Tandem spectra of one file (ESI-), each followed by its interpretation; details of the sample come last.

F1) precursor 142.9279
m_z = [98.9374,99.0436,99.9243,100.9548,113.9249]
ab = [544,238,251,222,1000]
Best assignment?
Likely inorganic or metal-containing ion. Estimated probability 0.80. The spectrum may be mixed. RT 878 s. Energy setting: 21.5.

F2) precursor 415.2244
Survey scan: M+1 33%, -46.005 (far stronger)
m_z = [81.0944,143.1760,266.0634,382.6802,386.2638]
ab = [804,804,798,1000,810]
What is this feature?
Tentative composition C23H31N2O5-. This ion alone may not settle the call. Much of the strong signal is not assigned to this ion. RT 885 s. Energy setting: 21.5.

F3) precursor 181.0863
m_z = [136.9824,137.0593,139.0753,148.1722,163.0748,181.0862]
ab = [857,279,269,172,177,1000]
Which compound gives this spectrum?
Mass differences fit H2O to 163.0748, C2H2O to 139.0753. No formula scored well. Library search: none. RT 881 s. Energy setting: 21.5.

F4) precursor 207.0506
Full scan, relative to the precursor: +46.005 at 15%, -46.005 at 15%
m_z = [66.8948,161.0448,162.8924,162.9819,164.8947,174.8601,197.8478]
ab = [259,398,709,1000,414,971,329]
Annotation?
Likely inorganic or metal-containing ion. Estimated probability 0.80. RT 870 s. Energy setting: 21.5.

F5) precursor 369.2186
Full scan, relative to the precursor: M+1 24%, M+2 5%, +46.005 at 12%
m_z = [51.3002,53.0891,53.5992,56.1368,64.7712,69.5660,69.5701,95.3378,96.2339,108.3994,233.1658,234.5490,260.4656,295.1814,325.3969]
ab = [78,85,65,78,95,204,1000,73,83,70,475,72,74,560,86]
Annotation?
Tentative composition C22H29N2O3-. Much of the strong signal is not assigned to this ion. RT 872 s. Energy setting: 21.5.

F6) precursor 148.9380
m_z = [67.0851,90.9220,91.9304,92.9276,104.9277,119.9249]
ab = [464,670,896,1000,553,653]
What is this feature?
Likely inorganic or metal-containing ion. Estimated probability 0.80. The spectrum may be mixed. RT 871 s. Energy setting: 21.5.

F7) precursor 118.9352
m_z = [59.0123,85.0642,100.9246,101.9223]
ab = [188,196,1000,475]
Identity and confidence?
Likely inorganic or metal-containing ion. This scan alone may not settle the call. Estimated probability 0.78. The spectrum may be mixed. RT 874 s. Energy setting: 21.5.

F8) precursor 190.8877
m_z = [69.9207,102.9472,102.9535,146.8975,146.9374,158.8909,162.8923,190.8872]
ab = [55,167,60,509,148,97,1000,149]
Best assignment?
Likely inorganic or metal-containing ion. Estimated probability 0.80. RT 869 s. Energy setting: 21.5.

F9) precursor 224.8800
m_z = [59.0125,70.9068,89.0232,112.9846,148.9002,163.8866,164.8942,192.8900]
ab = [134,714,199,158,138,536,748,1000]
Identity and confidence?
Likely inorganic or metal-containing ion. Estimated probability 0.80. RT 870 s. Energy setting: 21.5.

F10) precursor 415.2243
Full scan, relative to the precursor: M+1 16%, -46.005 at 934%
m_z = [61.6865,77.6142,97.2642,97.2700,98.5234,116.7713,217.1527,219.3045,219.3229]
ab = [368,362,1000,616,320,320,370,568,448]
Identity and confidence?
Tentative composition C23H31N2O5-. This ion alone may not settle the call. Much of the strong signal is not assigned to this ion. RT 873 s. Energy setting: 21.5.

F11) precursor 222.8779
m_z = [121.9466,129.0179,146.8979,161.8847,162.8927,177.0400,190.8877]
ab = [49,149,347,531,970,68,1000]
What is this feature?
Likely inorganic or metal-containing ion. Estimated probability 0.80. RT 873 s. Energy setting: 21.5.

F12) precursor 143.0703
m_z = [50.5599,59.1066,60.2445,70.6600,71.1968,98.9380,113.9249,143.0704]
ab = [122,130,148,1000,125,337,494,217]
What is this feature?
Likely inorganic or metal-containing ion. Estimated probability 0.80. The spectrum may be mixed. RT 876 s. Energy setting: 21.5.

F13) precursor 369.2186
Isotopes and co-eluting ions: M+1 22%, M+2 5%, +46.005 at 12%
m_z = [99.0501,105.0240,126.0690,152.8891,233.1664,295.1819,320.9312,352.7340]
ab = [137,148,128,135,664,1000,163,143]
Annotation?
Tentative composition C22H29N2O3-. This scan alone may not settle the call. Estimated probability 0.82. RT 882 s. Energy setting: 21.5.
Peaks:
- 295.1819 = C19H23N2O- loss of C3H6O2
- 233.1664 = C14H21N2O-

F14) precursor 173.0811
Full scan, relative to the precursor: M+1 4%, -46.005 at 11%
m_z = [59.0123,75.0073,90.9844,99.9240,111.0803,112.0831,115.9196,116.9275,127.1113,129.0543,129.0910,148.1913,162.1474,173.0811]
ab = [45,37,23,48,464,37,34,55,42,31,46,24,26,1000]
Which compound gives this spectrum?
Likely inorganic or metal-containing ion. This scan alone may not settle the call. Estimated probability 0.78. RT 880 s. Energy setting: 21.5.

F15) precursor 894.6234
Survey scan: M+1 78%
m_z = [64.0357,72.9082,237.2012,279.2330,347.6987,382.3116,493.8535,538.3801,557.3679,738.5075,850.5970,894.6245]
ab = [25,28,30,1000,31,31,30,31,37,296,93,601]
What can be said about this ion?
Tentatively the lipid PS 44:4 (C50H90NO10P, [M-H]-). Estimated probability 0.64. RT 888 s. Energy setting: 21.5.
Peaks:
- 894.6245 = precursor
- 850.5970 = C48H85NO9P- loss of C2H4O
- 738.5075 = C41H73NO8P-
- 279.2330 = C18H31O2-

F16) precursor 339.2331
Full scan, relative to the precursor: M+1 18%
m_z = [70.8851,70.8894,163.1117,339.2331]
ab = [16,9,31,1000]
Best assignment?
The ion is C23H31O2-. This scan alone may not settle the call. RT 872 s. Energy setting: 21.5.

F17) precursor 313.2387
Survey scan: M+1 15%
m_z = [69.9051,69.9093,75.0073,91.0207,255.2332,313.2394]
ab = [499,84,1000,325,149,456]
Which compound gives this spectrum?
The ion is C18H33O4-. RT 879 s. Energy setting: 21.5.

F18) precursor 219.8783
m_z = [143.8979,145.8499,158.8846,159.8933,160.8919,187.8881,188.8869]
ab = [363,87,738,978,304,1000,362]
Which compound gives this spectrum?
Likely inorganic or metal-containing ion. Estimated probability 0.80. RT 870 s. Energy setting: 21.5.

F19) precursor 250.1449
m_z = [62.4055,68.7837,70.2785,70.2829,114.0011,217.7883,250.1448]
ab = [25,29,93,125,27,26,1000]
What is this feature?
Likely inorganic or metal-containing ion. This scan alone may not settle the call. Estimated probability 0.78. RT 870 s. Energy setting: 21.5.

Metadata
Sample origin: Solanum lycopersicum
Instrument: Thermo Q Exactive Plus Orbitrap
Study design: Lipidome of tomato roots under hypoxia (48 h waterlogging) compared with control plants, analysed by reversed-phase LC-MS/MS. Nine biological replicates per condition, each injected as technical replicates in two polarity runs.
Method: C30 reversed phase, negative mode
Treatment: control (no waterlogging)
Strain: Moneymaker
Material: roots
Extract: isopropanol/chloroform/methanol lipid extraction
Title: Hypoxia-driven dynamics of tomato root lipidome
